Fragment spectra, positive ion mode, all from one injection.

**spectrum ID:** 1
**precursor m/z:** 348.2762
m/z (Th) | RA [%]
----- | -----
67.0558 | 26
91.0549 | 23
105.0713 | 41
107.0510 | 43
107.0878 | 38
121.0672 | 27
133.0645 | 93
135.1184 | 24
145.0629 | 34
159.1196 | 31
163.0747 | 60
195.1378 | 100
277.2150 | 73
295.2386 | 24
Tentative composition C18H38NO5+. This scan alone may not settle the call. It comes off at 5.1 min.
Peak formulas, by exact mass: 277.2150 C18H29O2+ (H9NO3 lost); 163.0747 C10H11O2+; 135.1184 C10H15+; 133.0645 C9H9O+; 107.0510 C7H7O+; 105.0713 C8H9+; 91.0549 C7H7+; 67.0558 C5H7+

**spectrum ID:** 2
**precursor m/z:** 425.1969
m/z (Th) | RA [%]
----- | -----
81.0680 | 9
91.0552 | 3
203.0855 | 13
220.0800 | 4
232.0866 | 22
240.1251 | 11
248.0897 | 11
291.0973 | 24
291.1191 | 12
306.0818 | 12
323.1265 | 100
The ion is C25H29O6+. This scan alone may not settle the call. It comes off at 5.1 min.
Peak formulas, by exact mass: 323.1265 C20H19O4+; 291.1191 C23H15+; 203.0855 C16H11+

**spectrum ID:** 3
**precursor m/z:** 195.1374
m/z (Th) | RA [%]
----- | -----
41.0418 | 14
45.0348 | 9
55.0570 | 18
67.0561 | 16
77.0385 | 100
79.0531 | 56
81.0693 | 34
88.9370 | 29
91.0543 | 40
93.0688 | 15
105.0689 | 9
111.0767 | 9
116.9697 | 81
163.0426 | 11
Likely formula C12H18O2 ([M+H]+, ion C12H19O2+). It comes off at 5.1 min.
Peak formulas, by exact mass: 105.0689 C8H9+ (C4H10O2 lost); 93.0688 C7H9+; 91.0543 C7H7+; 81.0693 C6H9+; 79.0531 C6H7+; 77.0385 C6H5+; 45.0348 C2H5O+

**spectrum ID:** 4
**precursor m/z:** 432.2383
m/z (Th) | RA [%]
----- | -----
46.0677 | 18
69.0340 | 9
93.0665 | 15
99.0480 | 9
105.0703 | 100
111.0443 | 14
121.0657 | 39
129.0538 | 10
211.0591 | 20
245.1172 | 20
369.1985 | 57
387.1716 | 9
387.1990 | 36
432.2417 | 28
Likely formula C24H30O6 ([M+NH4]+, ion C24H34NO6+). This scan alone may not settle the call. It comes off at 5.2 min.
Peak formulas, by exact mass: 432.2417 C24H34NO6+ (precursor); 245.1172 C15H17O3+; 211.0591 C10H11O5+; 129.0538 C6H9O3+; 121.0657 C8H9O+; 111.0443 C6H7O2+; 105.0703 C8H9+; 69.0340 C4H5O+

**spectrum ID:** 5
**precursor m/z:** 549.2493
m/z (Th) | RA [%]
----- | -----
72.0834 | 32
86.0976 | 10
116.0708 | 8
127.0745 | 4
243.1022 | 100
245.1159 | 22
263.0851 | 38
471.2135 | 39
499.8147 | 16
Likely C=C1C(=O)OC2C1CCC(C)(O)C13C=CC(C)(C21)C1(C3)C(=O)OC2C3C(C)=CC(=O)C3=C(C)CC(OC(C)=O)C21 (C32H36O8, [M+H]+). It comes off at 5.2 min.
Possible structures for C32H36O8 [M+H]+ (probability): C=C1C(=O)OC2C1CCC(C)(O)C13C=CC(C)(C21)C1(C3)C(=O)OC2C3C(C)=CC(=O)C3=C(C)CC(OC(C)=O)C21: 0.70; not listed: 0.30
Peak formulas, by exact mass: 471.2135 C30H31O5+ (C2H6O3 lost); 263.0851 C21H11+; 245.1159 C15H17O3+; 243.1022 C15H15O3+; 127.0745 C7H11O2+

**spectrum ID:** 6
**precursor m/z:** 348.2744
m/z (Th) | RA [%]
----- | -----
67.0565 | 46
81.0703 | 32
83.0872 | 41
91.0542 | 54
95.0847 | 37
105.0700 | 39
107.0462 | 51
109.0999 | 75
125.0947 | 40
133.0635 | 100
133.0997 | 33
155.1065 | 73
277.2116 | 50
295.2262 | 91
Tentative composition C18H38NO5+. Class: Fatty Acyls. It comes off at 5.2 min.
Peak formulas, by exact mass: 295.2262 C18H31O3+ (2 H2O + NH3 lost); 155.1065 C9H15O2+; 109.0999 C8H13+; 105.0700 C8H9+; 95.0847 C7H11+; 91.0542 C7H7+; 83.0872 C6H11+; 81.0703 C6H9+

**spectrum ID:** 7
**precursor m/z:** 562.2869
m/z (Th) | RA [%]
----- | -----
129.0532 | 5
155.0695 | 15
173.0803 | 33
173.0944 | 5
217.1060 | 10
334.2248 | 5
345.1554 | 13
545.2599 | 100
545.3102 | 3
Tentative composition C26H44NO12+. It comes off at 5.2 min.
Peak formulas, by exact mass: 545.2599 C26H41O12+ (NH3 lost); 345.1554 C16H25O8+; 334.2248 C16H32NO6+; 217.1060 C10H17O5+; 173.0803 C8H13O4+; 155.0695 C8H11O3+

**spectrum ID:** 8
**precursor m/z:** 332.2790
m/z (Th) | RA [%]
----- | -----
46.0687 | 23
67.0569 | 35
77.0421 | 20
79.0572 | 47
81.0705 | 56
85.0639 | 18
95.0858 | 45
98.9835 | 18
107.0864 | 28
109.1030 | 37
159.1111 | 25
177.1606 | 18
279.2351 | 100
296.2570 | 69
Tentative composition C18H38NO4+. It comes off at 5.3 min.
Peak formulas, by exact mass: 296.2570 C18H34NO2+ (2 H2O lost); 279.2351 C18H31O2+ (2 H2O + NH3 lost); 109.1030 C8H13+; 107.0864 C8H11+; 95.0858 C7H11+; 85.0639 C5H9O+; 81.0705 C6H9+

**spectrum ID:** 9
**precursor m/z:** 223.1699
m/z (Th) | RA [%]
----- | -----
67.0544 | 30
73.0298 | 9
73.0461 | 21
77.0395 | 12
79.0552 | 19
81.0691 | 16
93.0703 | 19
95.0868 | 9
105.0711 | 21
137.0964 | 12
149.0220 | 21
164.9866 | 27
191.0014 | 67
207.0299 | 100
Tentative composition C14H23O2+. Much of the strong signal is not assigned to this ion. It comes off at 5.3 min.

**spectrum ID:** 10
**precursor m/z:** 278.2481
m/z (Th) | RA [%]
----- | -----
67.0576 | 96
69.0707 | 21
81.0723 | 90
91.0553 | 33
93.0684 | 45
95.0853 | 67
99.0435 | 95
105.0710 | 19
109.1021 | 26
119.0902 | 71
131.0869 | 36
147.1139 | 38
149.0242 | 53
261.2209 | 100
The ion is C18H32NO+. Much of the strong signal is not assigned to this ion. It comes off at 5.3 min.

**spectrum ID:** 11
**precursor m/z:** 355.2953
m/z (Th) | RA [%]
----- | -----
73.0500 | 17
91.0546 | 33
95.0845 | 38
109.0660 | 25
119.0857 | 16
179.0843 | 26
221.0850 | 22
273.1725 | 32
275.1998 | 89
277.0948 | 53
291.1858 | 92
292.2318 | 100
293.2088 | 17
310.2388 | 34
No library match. No formula scored well. Losses from the precursor: C2H7N to 310.2388. By mass alone: 91.0546 C7H7+. Commonly read as 91.0546 (benzyl or tropylium), though other structures fit. It comes off at 5.3 min.

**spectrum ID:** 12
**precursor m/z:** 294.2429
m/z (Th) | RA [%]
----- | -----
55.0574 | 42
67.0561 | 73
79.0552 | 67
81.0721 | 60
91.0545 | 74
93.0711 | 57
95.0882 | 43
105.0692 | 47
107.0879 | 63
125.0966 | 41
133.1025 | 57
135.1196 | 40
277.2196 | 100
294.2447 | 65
Tentative composition C18H32NO2+. It comes off at 5.3 min.
Peak formulas, by exact mass: 294.2447 C18H32NO2+ (precursor); 277.2196 C18H29O2+ (NH3 lost); 133.1025 C10H13+; 125.0966 C8H13O+; 105.0692 C8H9+; 93.0711 C7H9+; 91.0545 C7H7+; 79.0552 C6H7+

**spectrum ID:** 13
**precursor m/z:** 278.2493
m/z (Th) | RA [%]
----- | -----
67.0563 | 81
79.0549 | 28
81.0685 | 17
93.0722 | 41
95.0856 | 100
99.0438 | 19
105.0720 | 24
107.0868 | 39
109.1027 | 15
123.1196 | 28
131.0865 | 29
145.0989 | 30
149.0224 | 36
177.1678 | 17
Tentative composition C18H32NO+. This scan alone may not settle the call. Much of the strong signal is not assigned to this ion. It comes off at 5.3 min.

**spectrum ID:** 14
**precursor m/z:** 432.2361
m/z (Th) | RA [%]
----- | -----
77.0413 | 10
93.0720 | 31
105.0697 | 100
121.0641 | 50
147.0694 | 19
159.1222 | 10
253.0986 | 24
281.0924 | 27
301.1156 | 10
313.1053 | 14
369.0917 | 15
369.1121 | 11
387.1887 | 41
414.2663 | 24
The ion is C24H34NO6+. This scan alone may not settle the call. It comes off at 5.4 min.
Peak formulas, by exact mass: 121.0641 C8H9O+; 105.0697 C8H9+

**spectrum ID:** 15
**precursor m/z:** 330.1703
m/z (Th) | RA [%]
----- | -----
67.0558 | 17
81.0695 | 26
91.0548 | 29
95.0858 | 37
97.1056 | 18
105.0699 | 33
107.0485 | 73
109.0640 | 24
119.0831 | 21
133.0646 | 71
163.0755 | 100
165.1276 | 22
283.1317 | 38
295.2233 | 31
[M+NH4]+ of C19H20O4; probably c1cc(OCC2CO2)ccc1Cc1ccc(OCC2CO2)cc1 or a near isomer. It comes off at 5.4 min.
Possible structures for C19H20O4 [M+NH4]+ (probability): c1cc(OCC2CO2)ccc1Cc1ccc(OCC2CO2)cc1: 0.41; c1ccc(OCC2CO2)c(Cc2ccccc2OCC2CO2)c1: 0.04; not listed: 0.55
Peak formulas, by exact mass: 283.1317 C18H19O3+ (CH5NO lost); 165.1276 C11H17O+; 163.0755 C10H11O2+; 133.0646 C9H9O+; 109.0640 C7H9O+; 107.0485 C7H7O+; 105.0699 C8H9+; 95.0858 C7H11+; 91.0548 C7H7+; 81.0695 C6H9+; 67.0558 C5H7+

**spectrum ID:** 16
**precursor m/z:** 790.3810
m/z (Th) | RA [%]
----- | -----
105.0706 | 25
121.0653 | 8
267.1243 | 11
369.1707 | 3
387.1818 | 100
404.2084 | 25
Likely formula C22H26O6 ([2M+NH4]+, ion C44H56NO12+). Another ion of the same compound would help confirm this. It comes off at 5.4 min.
Peak formulas, by exact mass: 404.2084 C22H30NO6+; 387.1818 C22H27O6+; 267.1243 C14H19O5+; 121.0653 C8H9O+; 105.0706 C8H9+

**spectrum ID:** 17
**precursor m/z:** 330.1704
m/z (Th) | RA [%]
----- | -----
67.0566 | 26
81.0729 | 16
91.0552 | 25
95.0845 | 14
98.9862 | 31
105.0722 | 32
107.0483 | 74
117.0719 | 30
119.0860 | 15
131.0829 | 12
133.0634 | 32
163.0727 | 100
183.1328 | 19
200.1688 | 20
The ion is C19H24NO4+. This scan alone may not settle the call. Much of the strong signal is not assigned to this ion. It comes off at 5.4 min.

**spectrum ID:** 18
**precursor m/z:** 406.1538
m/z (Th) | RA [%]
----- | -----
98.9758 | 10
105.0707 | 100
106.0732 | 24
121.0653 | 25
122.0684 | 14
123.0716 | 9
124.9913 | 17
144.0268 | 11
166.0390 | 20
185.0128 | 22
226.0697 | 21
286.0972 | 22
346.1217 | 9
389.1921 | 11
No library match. No formula scored well. By mass alone: 105.0707 C8H9+. It comes off at 5.4 min.

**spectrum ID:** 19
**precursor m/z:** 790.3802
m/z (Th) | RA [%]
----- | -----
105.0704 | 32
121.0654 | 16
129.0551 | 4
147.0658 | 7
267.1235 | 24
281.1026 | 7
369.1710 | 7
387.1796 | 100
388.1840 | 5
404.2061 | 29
Tentative composition C44H56NO12+. Another ion of the same compound would help confirm this. It comes off at 5.5 min.
Peak formulas, by exact mass: 404.2061 C22H30NO6+; 387.1796 C22H27O6+; 369.1710 C22H25O5+; 281.1026 C14H17O6+; 267.1235 C14H19O5+; 147.0658 C6H11O4+; 121.0654 C8H9O+; 105.0704 C8H9+

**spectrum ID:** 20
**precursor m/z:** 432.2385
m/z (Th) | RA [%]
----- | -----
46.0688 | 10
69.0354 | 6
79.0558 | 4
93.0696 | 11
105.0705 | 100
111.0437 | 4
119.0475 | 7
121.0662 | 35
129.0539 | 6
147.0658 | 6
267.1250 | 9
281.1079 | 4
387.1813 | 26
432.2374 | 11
Tentative composition C24H34NO6+. It comes off at 5.5 min.
Peak formulas, by exact mass: 432.2374 C24H34NO6+ (precursor); 387.1813 C22H27O6+ (C2H7N lost); 267.1250 C14H19O5+; 147.0658 C6H11O4+; 129.0539 C6H9O3+; 121.0662 C8H9O+; 111.0437 C6H7O2+; 105.0705 C8H9+; 93.0696 C7H9+

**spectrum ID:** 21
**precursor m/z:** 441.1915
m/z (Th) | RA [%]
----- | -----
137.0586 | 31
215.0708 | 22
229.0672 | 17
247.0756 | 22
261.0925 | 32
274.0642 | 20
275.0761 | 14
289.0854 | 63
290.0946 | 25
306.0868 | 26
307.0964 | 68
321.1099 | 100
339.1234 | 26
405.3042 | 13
Likely formula C25H28O7 ([M+H]+, ion C25H29O7+). It comes off at 5.5 min.
Possible structures for C25H28O7 [M+H]+ (probability): COc1cc(C2Oc3c(OC)cc(C=CC=O)cc3C2COC(=O)CC(C)C)ccc1O: 0.46; not listed: 0.54
Peak formulas, by exact mass: 339.1234 C20H19O5+; 321.1099 C20H17O4+; 307.0964 C19H15O4+; 261.0925 C18H13O2+; 247.0756 C17H11O2+; 229.0672 C17H9O+; 215.0708 C13H11O3+; 137.0586 C8H9O2+

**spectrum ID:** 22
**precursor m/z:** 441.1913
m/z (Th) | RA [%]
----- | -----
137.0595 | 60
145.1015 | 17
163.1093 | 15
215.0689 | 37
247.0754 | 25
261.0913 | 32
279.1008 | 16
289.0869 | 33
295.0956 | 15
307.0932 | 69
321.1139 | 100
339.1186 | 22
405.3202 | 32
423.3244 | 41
Tentative composition C25H29O7+. It comes off at 5.5 min.
Possible structures for C25H28O7 [M+H]+ (probability): COc1cc(C2Oc3c(OC)cc(C=CC=O)cc3C2COC(=O)CC(C)C)ccc1O: 0.38; not listed: 0.62
Peak formulas, by exact mass: 321.1139 C20H17O4+; 295.0956 C18H15O4+; 279.1008 C18H15O3+; 261.0913 C18H13O2+; 247.0754 C17H11O2+; 215.0689 C13H11O3+; 145.1015 C11H13+; 137.0595 C8H9O2+

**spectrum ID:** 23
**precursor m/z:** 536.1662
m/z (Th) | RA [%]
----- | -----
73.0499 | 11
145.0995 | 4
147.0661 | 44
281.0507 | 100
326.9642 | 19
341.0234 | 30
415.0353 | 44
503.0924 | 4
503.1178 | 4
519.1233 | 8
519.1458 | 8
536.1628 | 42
Reads as siloxane background ion. It comes off at 5.5 min.

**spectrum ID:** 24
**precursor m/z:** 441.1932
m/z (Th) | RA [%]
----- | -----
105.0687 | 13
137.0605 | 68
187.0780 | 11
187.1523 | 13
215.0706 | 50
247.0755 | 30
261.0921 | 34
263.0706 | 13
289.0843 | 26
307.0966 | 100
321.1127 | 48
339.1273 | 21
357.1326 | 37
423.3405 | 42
Likely formula C25H28O7 ([M+H]+, ion C25H29O7+). It comes off at 5.6 min.
Possible structures for C25H28O7 [M+H]+ (probability): COc1cc(C2Oc3c(OC)cc(C=CC=O)cc3C2COC(=O)CC(C)C)ccc1O: 0.38; not listed: 0.62
Peak formulas, by exact mass: 357.1326 C20H21O6+ (C5H8O lost); 321.1127 C20H17O4+; 307.0966 C19H15O4+; 263.0706 C17H11O3+; 261.0921 C18H13O2+; 247.0755 C17H11O2+; 215.0706 C13H11O3+; 137.0605 C8H9O2+; 105.0687 C8H9+

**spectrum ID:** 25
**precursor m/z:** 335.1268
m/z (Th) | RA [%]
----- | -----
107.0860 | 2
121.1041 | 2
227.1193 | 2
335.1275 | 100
Tentative composition C19H20NaO4+. Another ion of the same compound would help confirm this. It comes off at 5.6 min.

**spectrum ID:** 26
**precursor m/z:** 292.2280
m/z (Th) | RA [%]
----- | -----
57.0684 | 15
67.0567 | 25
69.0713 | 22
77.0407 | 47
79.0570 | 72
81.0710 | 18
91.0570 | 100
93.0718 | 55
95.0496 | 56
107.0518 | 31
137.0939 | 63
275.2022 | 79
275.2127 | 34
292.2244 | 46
Tentative composition C18H30NO2+. Much of the strong signal is not assigned to this ion. It comes off at 5.6 min.

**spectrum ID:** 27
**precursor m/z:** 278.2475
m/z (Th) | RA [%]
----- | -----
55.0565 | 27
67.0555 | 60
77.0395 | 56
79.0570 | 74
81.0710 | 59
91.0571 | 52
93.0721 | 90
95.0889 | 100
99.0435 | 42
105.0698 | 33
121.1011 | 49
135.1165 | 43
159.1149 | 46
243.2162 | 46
Tentative composition C18H32NO+. This scan alone may not settle the call. Much of the strong signal is not assigned to this ion. It comes off at 5.6 min.

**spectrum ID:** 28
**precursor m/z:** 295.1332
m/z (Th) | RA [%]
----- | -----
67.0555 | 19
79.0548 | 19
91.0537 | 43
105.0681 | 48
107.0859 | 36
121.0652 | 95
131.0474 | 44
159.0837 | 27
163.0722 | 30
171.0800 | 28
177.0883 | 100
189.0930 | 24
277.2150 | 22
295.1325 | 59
Tentative composition C19H19O3+. Another ion of the same compound would help confirm this. It comes off at 5.6 min.

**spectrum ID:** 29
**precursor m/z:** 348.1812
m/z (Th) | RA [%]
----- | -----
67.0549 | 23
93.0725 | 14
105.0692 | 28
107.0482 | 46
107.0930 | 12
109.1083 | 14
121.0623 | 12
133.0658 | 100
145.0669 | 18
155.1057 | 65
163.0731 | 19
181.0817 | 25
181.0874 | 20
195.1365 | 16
Likely formula C19H22O5 ([M+NH4]+, ion C19H26NO5+). It comes off at 5.6 min.
Peak formulas, by exact mass: 181.0874 C10H13O3+; 155.1057 C9H15O2+; 133.0658 C9H9O+; 107.0482 C7H7O+; 105.0692 C8H9+; 67.0549 C5H7+

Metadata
Source given for the study: unidentified soil organisms
Mass spectrometer: TripleTOF 5600
Sample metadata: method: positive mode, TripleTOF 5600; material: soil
Dataset: Nitrogen deposition soil samples
